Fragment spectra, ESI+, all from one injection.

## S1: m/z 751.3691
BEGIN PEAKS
    136.073 18
    159.190 10
    166.087 14 <C9H12NO2+>
    169.134 29 <C9H17N2O+>
    181.099 17
    187.121 9
    197.132 48 <C15H17+>
    209.093 12 <C10H13N2O3+>
    217.083 9
    227.113 10
    229.145 13
    233.127 70
    244.170 9 <C16H22NO+>
    245.117 11
    261.125 53
    263.137 86
    264.143 21
    265.142 9
    282.147 12
    326.171 76 <C15H24N3O5+>
    327.170 9 <C19H23N2O3+>
    342.191 23
    344.174 13
    360.191 28
    372.147 9
    374.169 15
    392.184 17
    461.233 27
    471.210 9
    473.268 12
    488.151 9
    489.232 100
    490.232 28
    577.326 9
    588.311 23
    751.368 28 <precursor>
END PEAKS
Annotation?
Tentatively CC(C)C(NC(=O)C1CCCN1C(=O)C(N)Cc1ccc(O)cc1)C(=O)NC(CCC(=O)O)C(=O)N1CCCC1C(=O)NC(Cc1ccccc1)C(=O)O or a related isomer (C38H50N6O10, [M+H]+). Estimated probability 0.52. Elutes at 170 s.
Candidates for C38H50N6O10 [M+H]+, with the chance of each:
52% CC(C)C(NC(=O)C1CCCN1C(=O)C(N)Cc1ccc(O)cc1)C(=O)NC(CCC(=O)O)C(=O)N1CCCC1C(=O)NC(Cc1ccccc1)C(=O)O
11% CC(C)C(NC(=O)C(N)Cc1ccc(O)cc1)C(=O)N1CCCC1C(=O)NC(CCC(=O)O)C(=O)N1CCCC1C(=O)NC(Cc1ccccc1)C(=O)O
37% not listed

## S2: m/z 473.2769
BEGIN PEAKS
    70.064 4 <C4H8N+>
    116.068 6
    120.081 7 <C8H10N+>
    122.070 6 <C6H8N3+>
    126.052 8
    183.153 5
    184.073 6
    199.076 5 <C13H11O2+>
    203.107 7 <C13H15O2+>
    204.062 5 <C6H10N3O5+>
    213.120 5 <C5H17N4O5+>
    214.098 7 <C12H12N3O+>
    215.122 5
    217.133 43 <C13H17N2O+>
    223.087 6 <C14H11N2O+>
    227.113 5 <C9H15N4O3+>
    229.153 100 <C11H21N2O3+>
    230.154 10
    231.066 4
    245.129 18 <C14H17N2O2+>
    258.142 4 <C11H20N3O4+>
    263.133 5 <C9H19N4O5+>
    286.144 5 <C17H20NO3+>
    298.116 4 <C16H16N3O3+>
    305.156 4
    306.181 5 <C16H24N3O3+>
    312.109 6
    324.068 6
    360.177 9 <C20H26NO5+>
    376.226 7
    384.226 6 <C22H30N3O3+ loss of C3H7NO2>
    414.147 4
END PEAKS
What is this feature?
Ion C25H37N4O5+, likely [M+H]+ of C25H36N4O5; structure open. This scan alone may not settle the call. Estimated probability 0.93. Elutes at 168 s.
Candidates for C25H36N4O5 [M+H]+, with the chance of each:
17% CCC(C)C(NC(=O)C1CCCN1C(=O)C(Cc1ccccc1)NC(=O)C1CCCN1)C(=O)O (in silico)
3% CC(C)CC(NC(=O)C1CCCN1C(=O)C(Cc1ccccc1)NC(=O)C1CCCN1)C(=O)O (in silico)
80% not listed

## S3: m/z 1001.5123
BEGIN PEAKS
    120.085 9
    155.079 37
    183.150 63 <C10H19N2O+>
    217.129 13
    229.155 10 <C11H21N2O3+>
    230.113 46
    233.131 15
    240.176 9
    245.131 28
    252.130 48
    253.139 10
    261.121 39
    269.154 10
    329.184 14
    337.224 100
    338.228 28
    358.172 9
    365.219 67
    366.224 22
    376.223 9
    399.206 9
    400.206 11
    408.195 9
    440.247 15
    477.274 8
    484.301 12
    505.246 9
    562.257 8
    577.305 14
    594.328 53
    595.330 18
    604.438 8
    643.310 9
    745.434 11
    773.406 12
    1001.511 38 <precursor>
END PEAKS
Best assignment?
Ion C50H69N10O12+, likely [M+H]+ of C50H68N10O12; structure open. Class: Carboxylic acids and derivatives. This scan alone may not settle the call. Estimated probability 0.88. Elutes at 176 s.
Candidates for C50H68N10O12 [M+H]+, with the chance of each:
31% CCC(C)C(NC(=O)C1CCCN1C(=O)CNC(=O)C1CCCN1C(=O)C(Cc1ccccc1)NC(=O)C1CCCN1C(=O)C(N)Cc1ccc(O)cc1)C(=O)N1CCCC1C(=O)NC(CC(N)=O)C(=O)O
69% not listed

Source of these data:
Organism or sample type: Pseudomonas aeruginosa
MS platform: microTOF LC
Preparation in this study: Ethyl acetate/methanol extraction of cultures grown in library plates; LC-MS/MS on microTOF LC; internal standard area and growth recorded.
Strain: PA14
Extract: ethyl acetate/methanol
Genotype: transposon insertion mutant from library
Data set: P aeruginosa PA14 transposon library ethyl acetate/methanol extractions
Tags: proteomics
MassIVE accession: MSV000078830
